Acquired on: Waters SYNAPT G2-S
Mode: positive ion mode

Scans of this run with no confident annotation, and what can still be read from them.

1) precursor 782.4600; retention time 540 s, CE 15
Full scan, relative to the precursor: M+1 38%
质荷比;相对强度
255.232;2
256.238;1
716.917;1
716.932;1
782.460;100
Likely multiply charged ion. This ion alone may not settle the call. Confidence 0.90.

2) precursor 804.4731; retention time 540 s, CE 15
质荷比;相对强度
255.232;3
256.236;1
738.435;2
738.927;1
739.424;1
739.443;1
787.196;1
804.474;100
Likely multiply charged ion. This ion alone may not settle the call. Confidence 0.90. The spectrum may be mixed.

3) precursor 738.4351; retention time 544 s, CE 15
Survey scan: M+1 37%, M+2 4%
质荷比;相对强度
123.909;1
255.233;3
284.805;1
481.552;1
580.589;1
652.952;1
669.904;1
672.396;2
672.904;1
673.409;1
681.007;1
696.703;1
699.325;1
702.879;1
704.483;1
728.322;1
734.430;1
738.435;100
Likely multiply charged ion. This ion alone may not settle the call. Confidence 0.90.

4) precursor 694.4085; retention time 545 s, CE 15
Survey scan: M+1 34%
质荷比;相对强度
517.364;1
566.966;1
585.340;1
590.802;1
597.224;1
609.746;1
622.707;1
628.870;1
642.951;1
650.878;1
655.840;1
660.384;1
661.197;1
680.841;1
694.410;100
Likely multiply charged ion. This ion alone may not settle the call. Confidence 0.90.

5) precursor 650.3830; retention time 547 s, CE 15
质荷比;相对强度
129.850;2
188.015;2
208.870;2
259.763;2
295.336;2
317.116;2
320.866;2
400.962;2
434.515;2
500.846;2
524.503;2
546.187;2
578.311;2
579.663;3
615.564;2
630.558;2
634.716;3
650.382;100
Likely multiply charged ion. This ion alone may not settle the call. Confidence 0.90. The spectrum may be mixed.

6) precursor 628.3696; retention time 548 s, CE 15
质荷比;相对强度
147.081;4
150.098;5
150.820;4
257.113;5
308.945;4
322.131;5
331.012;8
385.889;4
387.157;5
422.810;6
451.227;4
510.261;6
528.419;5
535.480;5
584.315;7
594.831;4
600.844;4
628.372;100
Likely multiply charged ion. This ion alone may not settle the call. Confidence 0.90. The spectrum may be mixed.

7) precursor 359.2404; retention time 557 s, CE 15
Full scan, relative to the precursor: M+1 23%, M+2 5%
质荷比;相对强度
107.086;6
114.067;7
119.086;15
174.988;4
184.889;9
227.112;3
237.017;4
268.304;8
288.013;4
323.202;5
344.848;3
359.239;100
By mass alone: 119.086 C9H11+, 107.086 C8H11+.

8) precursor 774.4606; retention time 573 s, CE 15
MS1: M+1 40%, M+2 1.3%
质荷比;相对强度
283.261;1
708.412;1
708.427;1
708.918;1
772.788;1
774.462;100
Likely multiply charged ion. This ion alone may not settle the call. Confidence 0.90.

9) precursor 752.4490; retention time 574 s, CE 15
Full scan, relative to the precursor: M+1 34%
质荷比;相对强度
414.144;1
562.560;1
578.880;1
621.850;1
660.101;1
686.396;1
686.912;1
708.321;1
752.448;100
Likely multiply charged ion. This ion alone may not settle the call. Confidence 0.90.

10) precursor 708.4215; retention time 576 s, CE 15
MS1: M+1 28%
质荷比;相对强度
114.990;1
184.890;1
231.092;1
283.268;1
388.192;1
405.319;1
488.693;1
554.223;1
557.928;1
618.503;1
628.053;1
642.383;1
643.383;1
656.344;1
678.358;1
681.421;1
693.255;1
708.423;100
Likely multiply charged ion. This ion alone may not settle the call. Confidence 0.90.

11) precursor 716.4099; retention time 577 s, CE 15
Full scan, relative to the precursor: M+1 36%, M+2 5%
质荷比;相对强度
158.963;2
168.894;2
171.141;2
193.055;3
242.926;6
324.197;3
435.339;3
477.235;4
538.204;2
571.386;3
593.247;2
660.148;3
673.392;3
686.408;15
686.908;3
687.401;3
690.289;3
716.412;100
Likely multiply charged ion. This ion alone may not settle the call. Confidence 0.90.

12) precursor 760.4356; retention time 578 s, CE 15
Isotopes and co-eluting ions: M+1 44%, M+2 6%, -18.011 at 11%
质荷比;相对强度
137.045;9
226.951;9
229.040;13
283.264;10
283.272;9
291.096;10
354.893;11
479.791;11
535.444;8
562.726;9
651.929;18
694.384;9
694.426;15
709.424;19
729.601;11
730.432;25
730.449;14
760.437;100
Likely multiply charged ion. This ion alone may not settle the call. Confidence 0.90.

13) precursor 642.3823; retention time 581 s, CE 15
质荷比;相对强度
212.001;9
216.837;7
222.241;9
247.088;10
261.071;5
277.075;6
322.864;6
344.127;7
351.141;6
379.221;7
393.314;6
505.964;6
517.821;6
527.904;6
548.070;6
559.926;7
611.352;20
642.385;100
Likely multiply charged ion. This ion alone may not settle the call. Confidence 0.90. The spectrum may be mixed.

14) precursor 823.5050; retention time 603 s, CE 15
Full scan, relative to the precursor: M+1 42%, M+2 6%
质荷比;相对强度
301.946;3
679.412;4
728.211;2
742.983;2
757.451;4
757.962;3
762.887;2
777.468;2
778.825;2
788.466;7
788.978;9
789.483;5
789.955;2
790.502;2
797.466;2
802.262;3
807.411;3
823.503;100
Neutral losses: H2O + NH3 to 788.466, C2H6O to 777.468.

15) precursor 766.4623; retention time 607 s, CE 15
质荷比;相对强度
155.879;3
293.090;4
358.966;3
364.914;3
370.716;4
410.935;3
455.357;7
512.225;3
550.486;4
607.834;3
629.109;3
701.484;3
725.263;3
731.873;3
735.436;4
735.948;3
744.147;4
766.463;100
Likely multiply charged ion. This ion alone may not settle the call. Confidence 0.90. The spectrum may be mixed.
